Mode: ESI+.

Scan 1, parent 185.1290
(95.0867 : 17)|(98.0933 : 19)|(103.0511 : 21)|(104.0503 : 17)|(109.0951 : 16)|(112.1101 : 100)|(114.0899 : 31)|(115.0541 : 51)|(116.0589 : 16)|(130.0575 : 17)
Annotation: Fragment formulas: 114.0899 C6H12NO+, 112.1101 C7H14N+, 104.0503 C7H6N+, 103.0511 C3H7N2O2+, 95.0867 C7H11+. Best ion formula, uncertain: C9H17N2O2+. Retention 6.4 min.
Ranked candidates for C9H16N2O2 [M+H]+: 3-methyl-6-(2-methylpropyl)piperazine-2,5-dione, CC(C)CC1NC(=O)C(C)NC1=O: 14% | 3-[(2S)-Butan-2-yl]-6-methylpiperazine-2,5-dione, CCC(C)C1NC(=O)C(C)NC1=O: 3% | something else: 83%

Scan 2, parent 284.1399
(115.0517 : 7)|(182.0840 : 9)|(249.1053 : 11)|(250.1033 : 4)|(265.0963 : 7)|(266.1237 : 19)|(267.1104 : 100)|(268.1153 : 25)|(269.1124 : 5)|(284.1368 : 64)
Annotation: Reads as metal adduct ion. Retention 6.4 min.

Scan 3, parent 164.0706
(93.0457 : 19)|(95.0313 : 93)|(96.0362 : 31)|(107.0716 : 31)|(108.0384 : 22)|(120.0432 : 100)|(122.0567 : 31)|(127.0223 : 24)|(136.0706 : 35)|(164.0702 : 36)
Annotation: C9H10NO2+; most likely C9H9NO2 as [M+H]+. No structure assigned. Some main peaks are unassigned, so the spectrum may be mixed. Retention 6.5 min.

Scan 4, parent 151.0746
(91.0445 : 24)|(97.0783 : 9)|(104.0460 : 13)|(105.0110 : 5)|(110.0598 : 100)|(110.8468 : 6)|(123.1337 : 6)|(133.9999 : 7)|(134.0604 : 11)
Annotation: Best ion formula, uncertain: C9H11O2+. A better scan would help confirm this. Some main peaks are unassigned, so the spectrum may be mixed. Retention 6.8 min.

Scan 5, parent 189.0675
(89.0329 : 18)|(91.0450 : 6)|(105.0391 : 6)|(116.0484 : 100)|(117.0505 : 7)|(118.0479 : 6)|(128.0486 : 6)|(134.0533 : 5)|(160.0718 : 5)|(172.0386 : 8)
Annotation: Ranked ion formulas (unconfirmed): C10H9N2O2+ (48% of fragment height). If right, neutral C10H8N2O2, [M+H]+. Under C10H9N2O2+: assigned ions: 172.0386 C10H6NO2+, 116.0484 C8H6N+, 89.0329 C2H5N2O2+. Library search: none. Retention 6.9 min.

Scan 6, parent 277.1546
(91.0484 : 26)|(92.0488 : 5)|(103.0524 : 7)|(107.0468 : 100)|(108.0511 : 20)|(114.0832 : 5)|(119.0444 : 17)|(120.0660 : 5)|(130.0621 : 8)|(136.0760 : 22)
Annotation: Fragment formulas: 136.0760 C8H10NO+, 120.0660 C4H10NO3+, 119.0444 C3H7N2O3+, 107.0468 C7H7O+, 103.0524 C8H7+, 91.0484 C2H7N2O2+. [M+H]+ of C15H20N2O3; probably Cyclo(Tyr-Leu), CC(C)CC1NC(=O)C(Cc2ccc(O)cc2)NC1=O or a near isomer. Retention 7.1 min.
Ranked candidates for C15H20N2O3 [M+H]+: Cyclo(Tyr-Leu), CC(C)CC1NC(=O)C(Cc2ccc(O)cc2)NC1=O: 32% | CCC(C)C1NC(=O)C(Cc2ccc(O)cc2)NC1=O: 14% | something else: 54%

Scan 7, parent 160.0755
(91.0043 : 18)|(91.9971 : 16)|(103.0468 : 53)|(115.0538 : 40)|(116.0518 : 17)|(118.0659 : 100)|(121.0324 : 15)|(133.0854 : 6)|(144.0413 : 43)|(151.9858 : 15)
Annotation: Precursor loses CH3NO to 115.0538. C10H10NO+; most likely C10H9NO as [M+H]+. No structure assigned. Retention 7.1 min.
Ranked candidates for C10H9NO [M+H]+: 3-Acetylindole, CC(=O)c1c[nH]c2ccccc12: 14% | something else: 86%

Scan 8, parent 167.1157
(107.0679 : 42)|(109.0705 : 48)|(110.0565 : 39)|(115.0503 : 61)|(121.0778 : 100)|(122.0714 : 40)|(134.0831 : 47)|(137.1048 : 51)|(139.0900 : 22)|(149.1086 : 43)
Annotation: Precursor loses CH2O to 137.1048. No confident formula. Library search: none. Retention 7.2 min.

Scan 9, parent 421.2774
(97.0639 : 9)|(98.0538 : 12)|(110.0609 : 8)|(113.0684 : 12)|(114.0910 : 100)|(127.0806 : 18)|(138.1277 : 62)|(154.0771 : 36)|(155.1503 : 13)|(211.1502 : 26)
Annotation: Main product ions: 138.1277 C9H16N+, 114.0910 C6H12NO+, 97.0639 C6H9O+. Best ion formula, uncertain: C22H37N4O4+. Retention 7.5 min.
Ranked candidates for C11H18N2O2 [2M+H]+: Cyclo(proline-leucine), CC(C)CC1NC(=O)C2CCCN2C1=O: 30% | something else: 70%

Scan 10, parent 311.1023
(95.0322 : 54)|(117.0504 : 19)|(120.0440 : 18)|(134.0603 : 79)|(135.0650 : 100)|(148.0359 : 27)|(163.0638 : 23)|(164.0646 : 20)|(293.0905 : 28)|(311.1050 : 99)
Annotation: Precursor loses H2O to 293.0905. No confident formula. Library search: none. Retention 7.6 min.

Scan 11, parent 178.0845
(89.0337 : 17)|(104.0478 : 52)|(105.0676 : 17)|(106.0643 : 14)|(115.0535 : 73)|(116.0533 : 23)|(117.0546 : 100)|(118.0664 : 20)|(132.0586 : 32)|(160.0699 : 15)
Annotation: Fragments: 118.0664 C8H8N+, 115.0535 C9H7+, 104.0478 C7H6N+. C10H12NO2+; most likely C10H11NO2 as [M+H]+. No structure assigned. Some main peaks are unassigned, so the spectrum may be mixed. Retention 7.6 min.

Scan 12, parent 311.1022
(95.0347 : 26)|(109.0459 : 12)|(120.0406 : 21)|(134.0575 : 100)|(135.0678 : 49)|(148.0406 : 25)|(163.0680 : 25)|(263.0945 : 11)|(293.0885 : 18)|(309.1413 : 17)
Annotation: Precursor loses H2O to 293.0885, C6H8O6 to 135.0678. No confident formula. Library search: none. Retention 7.6 min.

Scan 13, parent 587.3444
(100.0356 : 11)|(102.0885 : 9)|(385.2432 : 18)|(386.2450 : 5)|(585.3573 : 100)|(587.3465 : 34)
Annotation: Ion formula C26H47N6O9+; adduct and structure open. A better scan would help confirm this. Retention 7.7 min.

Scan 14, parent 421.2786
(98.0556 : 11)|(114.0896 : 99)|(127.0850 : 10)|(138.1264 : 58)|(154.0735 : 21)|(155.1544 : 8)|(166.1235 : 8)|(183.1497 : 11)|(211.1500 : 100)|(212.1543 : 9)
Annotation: Fragment formulas: 183.1497 C10H19N2O+, 166.1235 C10H16NO+, 155.1544 C9H19N2+, 138.1264 C9H16N+, 127.0850 C6H11N2O+. Best ion formula, uncertain: C22H37N4O4+. Retention 7.9 min.
Ranked candidates for C11H18N2O2 [2M+H]+: Cyclo(proline-leucine), CC(C)CC1NC(=O)C2CCCN2C1=O: 30% | something else: 70%

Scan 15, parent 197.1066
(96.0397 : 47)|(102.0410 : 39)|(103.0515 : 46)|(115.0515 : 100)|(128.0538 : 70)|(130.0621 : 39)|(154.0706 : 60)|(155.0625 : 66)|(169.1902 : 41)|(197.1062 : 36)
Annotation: Best ion formula, uncertain: C13H13N2+. A better scan would help confirm this. Some main peaks are unassigned, so the spectrum may be mixed. Retention 7.9 min.

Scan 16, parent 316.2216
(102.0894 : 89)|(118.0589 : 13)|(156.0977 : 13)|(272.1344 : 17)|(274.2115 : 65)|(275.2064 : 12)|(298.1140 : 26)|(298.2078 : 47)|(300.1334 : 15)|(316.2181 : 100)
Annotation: Precursor loses H2O to 298.2078, C2H2O to 274.2115. Ranked ion formulas (unconfirmed): C15H30N3O4+ (65% of fragment height). If right, neutral C15H29N3O4, [M+H]+. Under C15H30N3O4+: assigned ions: 298.2078 C15H28N3O3+, 274.2115 C13H28N3O3+, 102.0894 C5H12NO+. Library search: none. Retention 8.1 min.

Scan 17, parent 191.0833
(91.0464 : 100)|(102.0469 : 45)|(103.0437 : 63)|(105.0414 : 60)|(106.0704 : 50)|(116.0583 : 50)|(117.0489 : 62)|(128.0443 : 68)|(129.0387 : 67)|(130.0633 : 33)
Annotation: Best ion formula, uncertain: C10H11N2O2+. A better scan would help confirm this. Some main peaks are unassigned, so the spectrum may be mixed. Retention 8.4 min.

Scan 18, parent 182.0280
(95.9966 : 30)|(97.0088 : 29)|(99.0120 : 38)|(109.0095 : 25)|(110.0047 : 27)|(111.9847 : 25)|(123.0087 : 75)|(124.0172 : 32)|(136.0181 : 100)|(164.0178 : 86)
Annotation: Precursor loses H2O to 164.0178. No confident formula. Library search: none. Retention 8.5 min.

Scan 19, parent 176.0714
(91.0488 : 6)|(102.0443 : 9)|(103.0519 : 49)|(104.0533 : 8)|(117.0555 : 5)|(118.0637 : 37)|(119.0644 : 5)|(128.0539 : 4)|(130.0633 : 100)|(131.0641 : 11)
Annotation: Tentatively Indole-3-acetic acid, O=C(O)Cc1c[nH]c2ccccc12 (C10H9NO2, [M+H]+). A better scan would help confirm this. Retention 8.8 min.
Ranked candidates for C10H9NO2 [M+H]+: Indole-3-acetic acid, O=C(O)Cc1c[nH]c2ccccc12: 54% | something else: 46%

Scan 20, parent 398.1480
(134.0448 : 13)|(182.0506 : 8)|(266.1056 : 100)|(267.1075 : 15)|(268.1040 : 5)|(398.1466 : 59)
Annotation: Precursor loses C5H8O4 to 266.1056. C16H24N5O5S+; most likely C16H23N5O5S as [M+H]+. No structure assigned. Retention 9.2 min.
Ranked candidates for C16H23N5O5S [M+H]+: 2-Methylthioribosyl-trans-zeatin, CSc1nc(NCC=C(C)CO)c2ncn(C3OC(CO)C(O)C3O)c2n1: 15% | CSc1nc(NC(O)C=C(C)C)c2ncn(C3OC(CO)C(O)C3O)c2n1: 11% | something else: 74%

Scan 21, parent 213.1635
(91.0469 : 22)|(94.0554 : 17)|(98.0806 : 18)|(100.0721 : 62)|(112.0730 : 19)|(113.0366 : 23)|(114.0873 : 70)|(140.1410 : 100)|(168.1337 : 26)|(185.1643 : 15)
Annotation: No confident formula. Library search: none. Retention 9.4 min.

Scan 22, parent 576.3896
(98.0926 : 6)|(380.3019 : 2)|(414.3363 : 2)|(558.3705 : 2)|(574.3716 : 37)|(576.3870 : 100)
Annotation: Peaks explained: 558.3705 C33H52NO6+, 414.3363 C27H44NO2+, 380.3019 C19H42NO6+. Ion formula C33H54NO7+; adduct and structure open. Retention 9.5 min.

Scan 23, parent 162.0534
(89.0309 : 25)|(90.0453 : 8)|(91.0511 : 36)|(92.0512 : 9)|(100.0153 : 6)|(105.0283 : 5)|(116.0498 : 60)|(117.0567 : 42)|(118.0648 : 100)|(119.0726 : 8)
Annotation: Fragment formulas: 118.0648 C8H8N+, 116.0498 C8H6N+. Tentatively Indole-3-carboxylic acid, O=C(O)c1c[nH]c2ccccc12 (C9H7NO2, [M+H]+). Retention 9.5 min.
Ranked candidates for C9H7NO2 [M+H]+: Indole-3-carboxylic acid, O=C(O)c1c[nH]c2ccccc12: 55% | Indole-2-carboxylic acid, O=C(O)c1cc2ccccc2[nH]1: 3% | something else: 42%

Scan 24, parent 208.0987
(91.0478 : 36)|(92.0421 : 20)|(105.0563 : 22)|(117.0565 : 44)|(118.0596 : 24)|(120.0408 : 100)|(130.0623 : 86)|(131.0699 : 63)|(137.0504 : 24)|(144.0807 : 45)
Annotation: Precursor loses CH2O2 + H2O to 144.0807. Assigned ions: 144.0807 C10H10N+, 131.0699 C6H11O3+. Best ion formula, uncertain: C11H14NO3+. Some main peaks are unassigned, so the spectrum may be mixed. Retention 9.7 min.

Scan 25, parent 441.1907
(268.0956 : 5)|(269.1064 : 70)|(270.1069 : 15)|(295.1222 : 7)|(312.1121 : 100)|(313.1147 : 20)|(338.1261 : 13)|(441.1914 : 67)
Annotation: No confident formula. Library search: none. Retention 10.4 min.

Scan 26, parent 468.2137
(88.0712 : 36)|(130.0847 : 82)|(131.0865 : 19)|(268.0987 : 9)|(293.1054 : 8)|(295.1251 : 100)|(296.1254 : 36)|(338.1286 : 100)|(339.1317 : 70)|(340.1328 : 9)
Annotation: Ranked ion formulas (unconfirmed): C25H30N3O6+ (87% of fragment height). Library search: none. Retention 10.5 min.

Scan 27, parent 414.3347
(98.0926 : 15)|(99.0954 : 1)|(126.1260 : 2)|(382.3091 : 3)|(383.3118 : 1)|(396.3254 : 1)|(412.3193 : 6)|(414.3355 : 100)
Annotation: Precursor loses CH4O to 382.3091. C27H44NO2+; most likely C27H43NO2 as [M+H]+. No structure assigned. Retention 10.5 min.

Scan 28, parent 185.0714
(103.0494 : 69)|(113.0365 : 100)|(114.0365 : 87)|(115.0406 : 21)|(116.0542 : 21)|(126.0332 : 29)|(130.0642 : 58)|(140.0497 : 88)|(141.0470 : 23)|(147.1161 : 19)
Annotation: Precursor loses CH3NO to 140.0497. Best ion formula, uncertain: C11H9N2O+. Retention 11.1 min.

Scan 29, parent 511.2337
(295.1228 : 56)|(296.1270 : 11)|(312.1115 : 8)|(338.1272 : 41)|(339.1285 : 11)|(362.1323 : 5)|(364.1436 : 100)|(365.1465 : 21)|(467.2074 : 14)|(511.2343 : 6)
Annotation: C30H31N4O4+; most likely C30H30N4O4 as [M+H]+. No structure assigned. Retention 11.5 min.

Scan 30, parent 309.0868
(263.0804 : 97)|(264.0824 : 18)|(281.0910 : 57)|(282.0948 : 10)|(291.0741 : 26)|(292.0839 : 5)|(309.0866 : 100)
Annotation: Precursor loses H2O to 291.0741, CO to 281.0910, CH2O2 to 263.0804. Fragments: 291.0741 C17H11N2O3+, 281.0910 C16H13N2O3+, 263.0804 C16H11N2O2+. [M+H]+ of C17H12N2O4, probably Flazin, O=C(O)c1cc2c([nH]c3ccccc32)c(-c2ccc(CO)o2)n1. Retention 11.9 min.
Ranked candidates for C17H12N2O4 [M+H]+: Flazin, O=C(O)c1cc2c([nH]c3ccccc32)c(-c2ccc(CO)o2)n1: 74% | something else: 26%

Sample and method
Sample origin: Streptomyces fradiae
Instrument: micrOTOF-Q II
Insecticidal activity class: A
Extract: ethyl acetate
Method: C18 reverse phase, ESI positive, micrOTOF-Q II
Medium: A1 liquid medium
Material: bacterial culture extract
Study: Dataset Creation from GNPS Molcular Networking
